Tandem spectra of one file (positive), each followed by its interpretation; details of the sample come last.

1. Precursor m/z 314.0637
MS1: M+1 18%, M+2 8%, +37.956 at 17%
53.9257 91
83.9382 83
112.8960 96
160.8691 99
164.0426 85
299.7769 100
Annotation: Tentative composition C11H17KNO7+. This ion alone may not settle the call. Some main peaks are unassigned, so the spectrum may be mixed. Retention time: 3.0 min. CE 35.

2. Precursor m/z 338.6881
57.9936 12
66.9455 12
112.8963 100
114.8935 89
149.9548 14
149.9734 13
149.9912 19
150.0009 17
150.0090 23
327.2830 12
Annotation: Reads as inorganic or metal-containing ion. Estimated probability 0.80. Retention time: 3.0 min. CE 35.

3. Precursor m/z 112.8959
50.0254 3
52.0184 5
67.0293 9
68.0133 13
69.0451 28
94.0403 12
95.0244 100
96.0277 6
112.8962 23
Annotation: Unassigned. Retention time: 3.0 min. CE 35.

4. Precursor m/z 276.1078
57.0702 47 C4H9+
59.0495 100 C3H7O+
60.0527 7
71.0859 41 C5H11+
79.0408 3
85.1016 32 C6H13+
86.1049 5
101.0599 8 C5H9O2+
138.0554 18 C7H8NO2+
144.0661 6 C6H10NO3+
Annotation: Tentative composition C11H18NO7+. Estimated probability 0.77. The spectrum may be mixed. Retention time: 3.0 min. CE 35.
Ranked candidates: CC(O)=NC1C2OCC(O2)C(O)C1OC(C)C(=O)O as [M+H]+: 0.24; N-Acetylmuramic Acid, CC(=O)NC1C(O)OC(CO)C(O)C1OC(C)C(=O)O as [M+H-H2O]+: 0.21; C=CC(=O)N(C(C)=O)C1C(O)OC(CO)C(O)C1O as [M+H]+: 0.04; none of these: 0.51

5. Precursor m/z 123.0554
56.9859 11
62.0364 10
80.0499 81 C5H6N+
82.0528 34
96.0446 14 C5H6NO+
108.9052 8
123.0557 100 C6H7N2O+ precursor
Annotation: Likely Nicotinamide, NC(=O)c1cccnc1 (C6H6N2O, [M+H]+). Class: Pyridines and derivatives. Estimated probability 0.84. The spectrum may be mixed. Retention time: 3.0 min. CE 35.
Ranked candidates for C6H6N2O [M+H]+: Nicotinamide, NC(=O)c1cccnc1: 0.84; none of these: 0.16

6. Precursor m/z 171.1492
55.0544 40 C4H7+
72.0448 100 C3H6NO+
83.0859 17 C6H11+
89.0712 53 C3H9N2O+
96.9221 18
112.8962 34
171.1496 51 C9H19N2O+ precursor
Annotation: Tentatively 3-Cyclohexyl-1,1-dimethylurea, CN(C)C(=O)NC1CCCCC1 (C9H18N2O, [M+H]+). Estimated probability 0.60. The spectrum may be mixed. Retention time: 3.0 min. CE 35.
Ranked candidates for C9H18N2O [M+H]+: 3-Cyclohexyl-1,1-dimethylurea, CN(C)C(=O)NC1CCCCC1: 0.60; N,N,4,4,6-pentamethyl-5,6-dihydro-1,3-oxazin-2-amine, CC1CC(C)(C)N=C(N(C)C)O1: 0.05; none of these: 0.35

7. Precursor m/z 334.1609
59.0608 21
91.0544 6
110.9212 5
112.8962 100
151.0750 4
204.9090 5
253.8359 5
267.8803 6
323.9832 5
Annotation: Small ions: 91.0544 C7H7+, 59.0608 C2H7N2+. The spectrum may be mixed. Retention time: 3.0 min. CE 35.

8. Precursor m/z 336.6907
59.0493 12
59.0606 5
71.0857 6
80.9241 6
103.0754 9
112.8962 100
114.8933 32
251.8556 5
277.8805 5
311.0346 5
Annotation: Reads as inorganic or metal-containing ion. Estimated probability 0.80. Retention time: 3.0 min. CE 35.

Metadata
Source: Vibrio cholerae
Acquired on: Thermo Fusion Orbitrap
Genotype: wild type
Method: hilic pos
Material: bacterial cells
Strain: N16961 background
Sample metadata: sample source: Bacterial origin
Project: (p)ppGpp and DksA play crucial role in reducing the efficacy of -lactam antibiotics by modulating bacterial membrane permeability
